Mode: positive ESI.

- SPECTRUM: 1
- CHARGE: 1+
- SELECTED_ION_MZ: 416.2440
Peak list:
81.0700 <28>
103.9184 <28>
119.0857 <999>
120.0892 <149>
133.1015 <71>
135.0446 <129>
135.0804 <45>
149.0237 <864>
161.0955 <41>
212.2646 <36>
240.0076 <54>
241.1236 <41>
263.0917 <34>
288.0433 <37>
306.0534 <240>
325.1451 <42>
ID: By mass alone: 133.1015 C10H13+, 119.0857 C9H11+. RT 10.6 min.

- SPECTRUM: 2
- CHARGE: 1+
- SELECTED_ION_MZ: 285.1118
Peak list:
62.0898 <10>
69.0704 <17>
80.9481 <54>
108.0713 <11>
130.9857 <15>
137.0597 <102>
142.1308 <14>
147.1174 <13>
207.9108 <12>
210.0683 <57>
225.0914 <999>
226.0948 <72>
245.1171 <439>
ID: Ion formula probably C17H17O4+. Confidence 0.80. RT 10.8 min.
Annotated peaks: 137.0597 C8H9O2+; 225.0914 C15H13O2+ (C2H4O2 lost)

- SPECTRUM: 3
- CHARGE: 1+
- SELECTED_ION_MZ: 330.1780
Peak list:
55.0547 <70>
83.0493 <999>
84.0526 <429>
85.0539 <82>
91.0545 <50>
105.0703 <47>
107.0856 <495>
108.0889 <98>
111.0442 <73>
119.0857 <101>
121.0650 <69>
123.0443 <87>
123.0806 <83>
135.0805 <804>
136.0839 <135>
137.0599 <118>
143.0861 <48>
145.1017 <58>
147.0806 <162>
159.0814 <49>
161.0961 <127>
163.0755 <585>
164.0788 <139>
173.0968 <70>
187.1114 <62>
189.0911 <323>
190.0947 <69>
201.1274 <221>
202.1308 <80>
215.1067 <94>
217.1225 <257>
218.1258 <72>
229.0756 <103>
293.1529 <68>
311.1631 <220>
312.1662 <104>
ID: By mass alone: 145.1017 C11H13+, 135.0805 C9H11O+, 123.0806 C8H11O+, 123.0443 C7H7O2+, 121.0650 C8H9O+, 119.0857 C9H11+, 111.0442 C6H7O2+, 107.0856 C8H11+, 91.0545 C7H7+, 83.0493 C5H7O+, 55.0547 C4H7+. RT 10.8 min.

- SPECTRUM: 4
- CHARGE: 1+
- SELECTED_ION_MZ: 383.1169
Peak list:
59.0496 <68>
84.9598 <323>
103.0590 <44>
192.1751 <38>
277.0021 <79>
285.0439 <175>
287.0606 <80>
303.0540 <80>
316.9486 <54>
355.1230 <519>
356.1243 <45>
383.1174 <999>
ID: Mass differences fit CO to 355.1230. By mass alone: 59.0496 C3H7O+. RT 11.3 min.

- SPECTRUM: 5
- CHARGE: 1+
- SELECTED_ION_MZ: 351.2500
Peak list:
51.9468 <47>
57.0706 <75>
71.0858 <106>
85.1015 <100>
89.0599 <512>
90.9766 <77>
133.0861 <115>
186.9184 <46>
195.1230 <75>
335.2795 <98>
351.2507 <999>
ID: Ion C19H36NaO4+, likely [M+Na]+ of C19H36O4; structure open. Confidence 0.76. RT 11.3 min.
Annotated peaks: 57.0706 C4H9+; 71.0858 C5H11+; 85.1015 C6H13+; 351.2507 C19H36NaO4+ precursor

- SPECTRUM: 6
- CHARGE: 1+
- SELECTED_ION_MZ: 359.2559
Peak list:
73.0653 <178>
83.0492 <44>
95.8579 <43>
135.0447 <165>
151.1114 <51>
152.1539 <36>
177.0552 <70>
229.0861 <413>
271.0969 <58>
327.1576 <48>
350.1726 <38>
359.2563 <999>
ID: By mass alone: 83.0492 C5H7O+, 73.0653 C4H9O+. RT 11.4 min.

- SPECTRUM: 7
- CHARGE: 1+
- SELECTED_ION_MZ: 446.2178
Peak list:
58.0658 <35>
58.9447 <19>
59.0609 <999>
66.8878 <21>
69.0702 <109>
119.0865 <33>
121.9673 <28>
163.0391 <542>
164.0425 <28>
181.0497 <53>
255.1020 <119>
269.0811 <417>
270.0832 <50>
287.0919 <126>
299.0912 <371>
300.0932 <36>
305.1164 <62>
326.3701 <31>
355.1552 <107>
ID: Mass differences fit C3H9NO2 to 355.1552. By mass alone: 69.0702 C5H9+, 59.0609 C2H7N2+. RT 11.5 min.

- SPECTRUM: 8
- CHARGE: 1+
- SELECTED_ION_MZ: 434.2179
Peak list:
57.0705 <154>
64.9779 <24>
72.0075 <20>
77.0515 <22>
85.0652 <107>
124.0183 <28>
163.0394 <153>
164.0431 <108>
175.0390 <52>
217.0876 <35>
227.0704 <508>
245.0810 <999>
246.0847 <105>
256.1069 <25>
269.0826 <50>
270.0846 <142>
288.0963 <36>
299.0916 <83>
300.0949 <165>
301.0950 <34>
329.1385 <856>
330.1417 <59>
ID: Tentatively CC(C)CC(=O)OC1C(OC(=O)C(C)C)c2c(ccc3ccc(=O)oc23)OC1(C)C (C23H28O7, [M+NH4]+). Class: Coumarins and derivatives. Confidence 0.50. RT 11.5 min.
Annotated peaks: 57.0705 C4H9+; 85.0652 C5H9O+; 163.0394 C9H7O3+; 175.0390 C10H7O3+; 227.0704 C14H11O3+; 245.0810 C14H13O4+; 329.1385 C19H21O5+
Chance of each structure for C23H28O7 [M+NH4]+: CC(C)CC(=O)OC1C(OC(=O)C(C)C)c2c(ccc3ccc(=O)oc23)OC1(C)C: 50%; CC(C)CC(=O)OC1c2c(ccc3ccc(=O)oc23)OC(C)(C)C1OC(=O)C(C)C: 7%; CCC(C)C(=O)OC1c2c(ccc3ccc(=O)oc23)OC(C)(C)C1OC(=O)C(C)C: 3%; something else: 40%

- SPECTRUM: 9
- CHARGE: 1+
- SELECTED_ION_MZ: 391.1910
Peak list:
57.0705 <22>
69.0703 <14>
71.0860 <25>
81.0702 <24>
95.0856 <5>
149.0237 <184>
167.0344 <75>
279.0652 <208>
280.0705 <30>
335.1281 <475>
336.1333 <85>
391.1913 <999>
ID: [M+H]+ of C25H26O4; a weak lead is Erysubin F, CC(C)=CCc1cc(-c2coc3c(CC=C(C)C)c(O)ccc3c2=O)ccc1O or something close to it. Class: Isoflavonoids. Confidence 0.69. RT 11.6 min.
Annotated peaks: 57.0705 C4H9+; 71.0860 C5H11+; 81.0702 C6H9+; 149.0237 C8H5O3+; 167.0344 C8H7O4+; 279.0652 C17H11O4+; 335.1281 C21H19O4+ (C4H8 lost); 391.1913 C25H27O4+ precursor

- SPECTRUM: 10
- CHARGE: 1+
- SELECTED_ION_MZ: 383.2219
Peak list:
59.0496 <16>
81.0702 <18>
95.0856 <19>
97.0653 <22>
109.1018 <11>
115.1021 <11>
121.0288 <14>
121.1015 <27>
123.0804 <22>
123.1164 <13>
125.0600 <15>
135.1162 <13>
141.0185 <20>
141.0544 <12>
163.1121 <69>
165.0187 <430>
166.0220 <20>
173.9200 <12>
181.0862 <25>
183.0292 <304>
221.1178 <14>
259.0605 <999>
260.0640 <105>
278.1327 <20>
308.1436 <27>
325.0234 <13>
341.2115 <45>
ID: Ion formula probably C24H31O4+. This ion alone may not settle the call. Much of the strong signal is not assigned to this ion. RT 11.6 min.

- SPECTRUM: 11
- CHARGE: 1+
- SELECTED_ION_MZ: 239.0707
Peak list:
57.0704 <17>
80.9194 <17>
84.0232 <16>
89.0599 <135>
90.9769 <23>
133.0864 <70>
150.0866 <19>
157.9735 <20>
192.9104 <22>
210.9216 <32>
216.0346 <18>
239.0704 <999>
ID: By mass alone: 133.0864 C6H13O3+, 89.0599 C4H9O2+, 57.0704 C4H9+. RT 11.7 min.

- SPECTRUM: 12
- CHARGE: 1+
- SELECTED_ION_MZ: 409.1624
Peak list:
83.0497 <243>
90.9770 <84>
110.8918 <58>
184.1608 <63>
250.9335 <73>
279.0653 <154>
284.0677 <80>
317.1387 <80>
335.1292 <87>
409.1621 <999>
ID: [M+Na]+ of C22H26O6; a weak lead is (+)Gomisin-M2, COc1cc2c(c(OC)c1OC)-c1c(cc3c(c1O)OCO3)CC(C)C(C)C2 or something close to it. Class: Tannins. This ion alone may not settle the call. Confidence 0.51. RT 11.8 min.
Annotated peaks: 83.0497 C5H7O+; 284.0677 C16H12O5+•; 317.1387 C18H21O5+ (C4H5NaO lost); 335.1292 C21H19O4+ (CH7NaO2 lost); 409.1621 C22H26NaO6+ precursor

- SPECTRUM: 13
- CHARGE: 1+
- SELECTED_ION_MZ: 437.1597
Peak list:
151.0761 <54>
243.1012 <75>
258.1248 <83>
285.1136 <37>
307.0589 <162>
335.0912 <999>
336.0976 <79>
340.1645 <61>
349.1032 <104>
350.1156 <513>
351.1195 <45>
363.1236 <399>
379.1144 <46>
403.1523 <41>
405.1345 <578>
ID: Mass differences fit CH4O to 405.1345. By mass alone: 151.0761 C9H11O2+. RT 11.8 min.

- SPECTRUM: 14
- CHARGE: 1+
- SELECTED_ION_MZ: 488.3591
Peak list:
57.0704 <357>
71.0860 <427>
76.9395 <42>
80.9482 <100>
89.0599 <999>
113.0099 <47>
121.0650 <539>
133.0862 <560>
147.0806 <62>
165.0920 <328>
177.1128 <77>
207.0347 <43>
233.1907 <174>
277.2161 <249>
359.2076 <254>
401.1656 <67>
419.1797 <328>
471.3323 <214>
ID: Likely CC(C)(C)CC(C)(C)c1ccc(OCCOCCOCCOCCOCCOCCO)cc1 (C26H46O7, [M+NH4]+). Class: Benzene and substituted derivatives. Confidence 0.76. RT 12.1 min.
Annotated peaks: 57.0704 C4H9+ (*C(C)(C)C); 71.0860 C5H11+ (*CC(C)(C)C); 121.0650 C8H9O+; 147.0806 C10H11O+; 165.0920 C10H13O2+; 233.1907 C16H25O+ (*CCOc1ccc(C(C)(C)CC(C)(C)C)cc1); 359.2076 C18H31O7+ (*c1ccc(OCCOCCOCCOCCOCCOCCO)cc1); 471.3323 C26H47O7+ (NH3 lost)
Chance of each structure for C26H46O7 [M+NH4]+: CC(C)(C)CC(C)(C)c1ccc(OCCOCCOCCOCCOCCOCCO)cc1: 76%; something else: 24%

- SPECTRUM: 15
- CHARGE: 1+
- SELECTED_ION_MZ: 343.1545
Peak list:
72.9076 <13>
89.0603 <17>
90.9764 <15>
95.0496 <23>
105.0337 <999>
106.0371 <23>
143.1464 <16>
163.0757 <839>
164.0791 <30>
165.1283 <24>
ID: Tentatively Di(propylene glycol) dibenzoate, CC(COCC(C)OC(=O)c1ccccc1)OC(=O)c1ccccc1 (C20H22O5, [M+H]+). Confidence 0.60. RT 12.2 min.
Annotated peaks: 105.0337 C7H5O+; 163.0757 C10H11O2+
Chance of each structure for C20H22O5 [M+H]+: Di(propylene glycol) dibenzoate, CC(COCC(C)OC(=O)c1ccccc1)OC(=O)c1ccccc1: 60%; 2-(2-benzoyloxypropoxy)propyl benzoate, CC(COC(=O)c1ccccc1)OCC(C)OC(=O)c1ccccc1: 11%; 3-(3-benzoyloxypropoxy)propyl benzoate, O=C(OCCCOCCCOC(=O)c1ccccc1)c1ccccc1: 10%; 2-(1-benzoyloxypropan-2-yloxy)propyl benzoate, CC(COC(=O)c1ccccc1)OC(C)COC(=O)c1ccccc1: 9%; something else: 10%

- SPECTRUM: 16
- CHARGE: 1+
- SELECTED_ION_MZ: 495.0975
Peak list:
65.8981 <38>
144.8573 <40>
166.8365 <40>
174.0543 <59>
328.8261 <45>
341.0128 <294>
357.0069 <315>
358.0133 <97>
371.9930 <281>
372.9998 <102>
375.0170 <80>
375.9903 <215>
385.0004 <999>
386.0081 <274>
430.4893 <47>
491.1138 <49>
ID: Ranked ion formulas (unconfirmed): C23H19N4O7S+ 0.10. RT 12.3 min.

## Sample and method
Mass spectrometer: Q-Exactive plus
Dose: concentration level 1
Run type: standard
Method: MS1 resolution 35K, TOP4
Material: NIH standard mixture
Dataset: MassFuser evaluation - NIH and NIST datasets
